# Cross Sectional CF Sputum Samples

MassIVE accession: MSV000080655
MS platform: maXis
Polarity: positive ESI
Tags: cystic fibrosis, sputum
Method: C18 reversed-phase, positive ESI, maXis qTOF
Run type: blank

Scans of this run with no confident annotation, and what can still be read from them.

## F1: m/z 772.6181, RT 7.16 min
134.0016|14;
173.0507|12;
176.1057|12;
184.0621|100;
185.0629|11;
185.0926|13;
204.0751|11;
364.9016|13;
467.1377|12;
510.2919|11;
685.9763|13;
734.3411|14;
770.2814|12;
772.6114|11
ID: Best ion formula, uncertain: C44H87NO7P+. This scan alone may not settle the call.

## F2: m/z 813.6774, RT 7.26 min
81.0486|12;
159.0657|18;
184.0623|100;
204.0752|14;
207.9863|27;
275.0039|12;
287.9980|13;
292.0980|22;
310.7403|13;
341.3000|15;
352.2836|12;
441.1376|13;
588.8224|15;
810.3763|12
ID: Best ion formula, uncertain: C47H94N2O6P+. This scan alone may not settle the call.

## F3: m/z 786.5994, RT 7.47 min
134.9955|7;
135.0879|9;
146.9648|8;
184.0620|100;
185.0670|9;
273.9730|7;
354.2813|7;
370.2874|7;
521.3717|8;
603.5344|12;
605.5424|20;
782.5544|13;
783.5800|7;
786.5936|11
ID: Composition C44H85NO8P+; not identified further. This scan alone may not settle the call.

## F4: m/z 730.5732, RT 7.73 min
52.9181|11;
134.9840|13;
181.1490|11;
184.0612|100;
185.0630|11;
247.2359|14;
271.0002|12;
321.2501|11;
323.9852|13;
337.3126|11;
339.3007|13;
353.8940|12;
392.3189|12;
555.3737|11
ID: Best ion formula, uncertain: C41H81NO7P+. This scan alone may not settle the call.

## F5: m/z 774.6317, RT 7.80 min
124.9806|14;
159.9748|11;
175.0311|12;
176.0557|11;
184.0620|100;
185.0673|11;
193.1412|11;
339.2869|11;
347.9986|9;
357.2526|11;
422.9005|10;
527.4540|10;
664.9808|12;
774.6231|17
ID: Best ion formula, uncertain: C44H89NO7P+. This scan alone may not settle the call.

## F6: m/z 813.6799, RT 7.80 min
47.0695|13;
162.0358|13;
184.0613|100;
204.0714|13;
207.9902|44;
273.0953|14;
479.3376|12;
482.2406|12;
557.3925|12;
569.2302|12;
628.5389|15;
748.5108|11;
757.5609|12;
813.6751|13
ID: Best ion formula, uncertain: C47H94N2O6P+. This scan alone may not settle the call.

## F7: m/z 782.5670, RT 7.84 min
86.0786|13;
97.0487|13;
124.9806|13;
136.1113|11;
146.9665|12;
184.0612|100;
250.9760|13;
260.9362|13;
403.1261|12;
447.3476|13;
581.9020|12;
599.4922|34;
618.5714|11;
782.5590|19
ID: Best ion formula, uncertain: C44H81NO8P+. This scan alone may not settle the call. (p = 0.77).
Fragment ions: m/z 447.3476 C28H47O4+

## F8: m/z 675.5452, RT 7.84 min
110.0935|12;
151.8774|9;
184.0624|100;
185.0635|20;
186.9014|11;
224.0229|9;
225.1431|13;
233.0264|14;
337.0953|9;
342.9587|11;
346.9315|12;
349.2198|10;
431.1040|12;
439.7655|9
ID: Composition C37H76N2O6P+; not identified further. This scan alone may not settle the call.

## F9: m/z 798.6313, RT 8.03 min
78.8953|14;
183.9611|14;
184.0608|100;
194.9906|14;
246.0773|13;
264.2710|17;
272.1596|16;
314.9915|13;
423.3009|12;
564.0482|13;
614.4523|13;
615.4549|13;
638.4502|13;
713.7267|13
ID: Best ion formula, uncertain: C46H89NO7P+. This scan alone may not settle the call.

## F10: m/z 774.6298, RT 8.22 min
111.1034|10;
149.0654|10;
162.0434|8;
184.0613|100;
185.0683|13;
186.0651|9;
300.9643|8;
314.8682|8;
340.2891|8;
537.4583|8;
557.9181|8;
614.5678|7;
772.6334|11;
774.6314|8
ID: A weak lead: PC O-36:1, C44H88NO7P, [M+H]+. This scan alone may not settle the call. (p = 0.57).
Fragment ions: m/z 185.0683 C8H11NO4+•; m/z 774.6314 precursor

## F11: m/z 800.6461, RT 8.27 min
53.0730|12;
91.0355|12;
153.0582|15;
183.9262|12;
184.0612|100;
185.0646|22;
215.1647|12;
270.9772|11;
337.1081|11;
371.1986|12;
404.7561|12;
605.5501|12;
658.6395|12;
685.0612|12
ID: Best ion formula, uncertain: C46H91NO7P+. This scan alone may not settle the call.

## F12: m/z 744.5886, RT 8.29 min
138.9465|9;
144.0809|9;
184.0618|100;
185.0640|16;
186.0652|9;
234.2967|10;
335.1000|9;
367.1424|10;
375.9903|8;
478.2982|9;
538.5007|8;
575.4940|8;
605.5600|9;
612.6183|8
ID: No annotation.

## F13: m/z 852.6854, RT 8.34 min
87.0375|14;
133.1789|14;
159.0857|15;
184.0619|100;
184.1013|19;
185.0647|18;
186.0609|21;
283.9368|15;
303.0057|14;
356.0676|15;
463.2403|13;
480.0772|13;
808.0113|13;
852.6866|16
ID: Best ion formula, uncertain: C50H95NO7P+. This scan alone may not settle the call.

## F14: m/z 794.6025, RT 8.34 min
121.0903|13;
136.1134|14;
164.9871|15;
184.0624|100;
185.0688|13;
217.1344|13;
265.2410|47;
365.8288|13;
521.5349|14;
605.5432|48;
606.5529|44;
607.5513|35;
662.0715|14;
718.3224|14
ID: Best ion formula, uncertain: C46H85NO7P+. This scan alone may not settle the call. Some main peaks are unassigned, so the spectrum may be mixed.

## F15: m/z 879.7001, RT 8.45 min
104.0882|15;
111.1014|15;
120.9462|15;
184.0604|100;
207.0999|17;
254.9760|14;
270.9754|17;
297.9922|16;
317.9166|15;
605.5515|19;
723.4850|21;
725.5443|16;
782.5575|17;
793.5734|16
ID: Best ion formula, uncertain: C52H97NO7P+. The selected precursor is its M+1 isotope peak.

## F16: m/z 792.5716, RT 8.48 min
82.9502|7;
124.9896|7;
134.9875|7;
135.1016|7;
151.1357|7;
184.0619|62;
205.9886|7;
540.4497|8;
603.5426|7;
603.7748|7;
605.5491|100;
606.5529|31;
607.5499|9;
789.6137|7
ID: Best ion formula, uncertain: C42H83NO10P+.
Fragment ions: m/z 135.1016 C6H15O3+; m/z 605.5491 C39H73O4+

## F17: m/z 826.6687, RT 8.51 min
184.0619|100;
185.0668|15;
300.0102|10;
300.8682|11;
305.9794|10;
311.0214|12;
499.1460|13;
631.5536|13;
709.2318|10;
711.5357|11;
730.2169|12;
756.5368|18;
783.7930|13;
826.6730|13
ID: Best ion formula, uncertain: C48H93NO7P+. This scan alone may not settle the call.

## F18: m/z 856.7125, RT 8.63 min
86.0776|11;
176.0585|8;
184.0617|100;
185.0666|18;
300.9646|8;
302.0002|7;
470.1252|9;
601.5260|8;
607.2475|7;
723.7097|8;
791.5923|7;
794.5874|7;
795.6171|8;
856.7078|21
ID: A weak lead: PC O-42:2, C50H98NO7P, [M+H]+. This scan alone may not settle the call. (p = 0.67)

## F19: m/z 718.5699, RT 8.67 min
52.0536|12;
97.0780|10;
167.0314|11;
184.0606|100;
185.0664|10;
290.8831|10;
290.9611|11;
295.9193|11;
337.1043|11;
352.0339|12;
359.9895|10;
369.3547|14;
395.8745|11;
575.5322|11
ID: Best ion formula, uncertain: C40H81NO7P+. This scan alone may not settle the call.

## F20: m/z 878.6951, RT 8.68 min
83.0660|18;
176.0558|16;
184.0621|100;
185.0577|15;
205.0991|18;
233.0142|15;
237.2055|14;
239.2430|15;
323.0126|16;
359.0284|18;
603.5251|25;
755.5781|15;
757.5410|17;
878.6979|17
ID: Best ion formula, uncertain: C52H97NO7P+. This scan alone may not settle the call.

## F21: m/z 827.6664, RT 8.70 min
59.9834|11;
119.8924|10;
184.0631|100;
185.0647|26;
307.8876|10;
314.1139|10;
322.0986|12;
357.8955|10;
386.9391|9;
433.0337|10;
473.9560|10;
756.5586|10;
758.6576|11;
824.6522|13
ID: Best ion formula, uncertain: C47H92N2O7P+.
Fragment ions: m/z 314.1139 C14H21NO5P+

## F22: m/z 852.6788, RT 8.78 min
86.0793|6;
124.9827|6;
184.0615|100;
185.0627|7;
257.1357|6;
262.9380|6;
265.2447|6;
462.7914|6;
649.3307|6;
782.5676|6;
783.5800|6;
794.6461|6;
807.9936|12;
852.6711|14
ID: A weak lead: PC O-42:4, C50H94NO7P, [M+H]+. This scan alone may not settle the call. (p = 0.69).
Fragment ions: m/z 794.6461 C47H89NO6P+ (C3H6O lost)

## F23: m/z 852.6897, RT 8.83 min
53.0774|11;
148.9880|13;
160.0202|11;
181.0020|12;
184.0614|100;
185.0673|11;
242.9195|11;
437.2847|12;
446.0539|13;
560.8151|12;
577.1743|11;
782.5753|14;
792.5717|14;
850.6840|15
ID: Best ion formula, uncertain: C50H95NO7P+. This scan alone may not settle the call.

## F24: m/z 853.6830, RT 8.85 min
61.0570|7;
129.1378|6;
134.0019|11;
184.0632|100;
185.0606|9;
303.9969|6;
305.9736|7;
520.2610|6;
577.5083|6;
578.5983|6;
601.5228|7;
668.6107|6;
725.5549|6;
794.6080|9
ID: Best ion formula, uncertain: C50H95NO7P+. The selected precursor is its M+1 isotope peak.

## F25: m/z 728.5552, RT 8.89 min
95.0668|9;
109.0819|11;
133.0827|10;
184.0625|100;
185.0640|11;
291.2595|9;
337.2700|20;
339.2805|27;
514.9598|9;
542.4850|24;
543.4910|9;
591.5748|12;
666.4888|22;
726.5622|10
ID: Best ion formula, uncertain: C41H79NO7P+. This scan alone may not settle the call. Some main peaks are unassigned, so the spectrum may be mixed.

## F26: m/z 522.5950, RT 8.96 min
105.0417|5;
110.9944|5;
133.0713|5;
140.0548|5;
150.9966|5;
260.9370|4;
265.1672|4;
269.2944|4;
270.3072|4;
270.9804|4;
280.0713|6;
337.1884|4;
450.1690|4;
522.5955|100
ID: Best ion formula, uncertain: C36H76N+. This scan alone may not settle the call.

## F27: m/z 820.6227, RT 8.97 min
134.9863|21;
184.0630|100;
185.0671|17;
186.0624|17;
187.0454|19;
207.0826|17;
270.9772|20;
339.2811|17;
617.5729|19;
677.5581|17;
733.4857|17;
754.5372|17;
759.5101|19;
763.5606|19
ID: Best ion formula, uncertain: C48H87NO7P+. This scan alone may not settle the call.

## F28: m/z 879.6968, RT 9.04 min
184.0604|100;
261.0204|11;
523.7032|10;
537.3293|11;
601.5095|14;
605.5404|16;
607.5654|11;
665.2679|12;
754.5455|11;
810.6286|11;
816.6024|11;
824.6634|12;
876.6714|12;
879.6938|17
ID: A weak lead: PC O-44:5, C52H96NO7P, [M+H]+. The selected precursor is its M+1 isotope peak. (p = 0.54)

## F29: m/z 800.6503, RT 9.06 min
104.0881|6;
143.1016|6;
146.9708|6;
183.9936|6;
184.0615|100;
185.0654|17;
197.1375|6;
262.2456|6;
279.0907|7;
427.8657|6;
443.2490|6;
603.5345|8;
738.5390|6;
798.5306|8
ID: A weak lead: PC O-38:2, C46H90NO7P, [M+H]+. This scan alone may not settle the call. (p = 0.65).
Fragment ions: m/z 603.5345 C39H71O4+
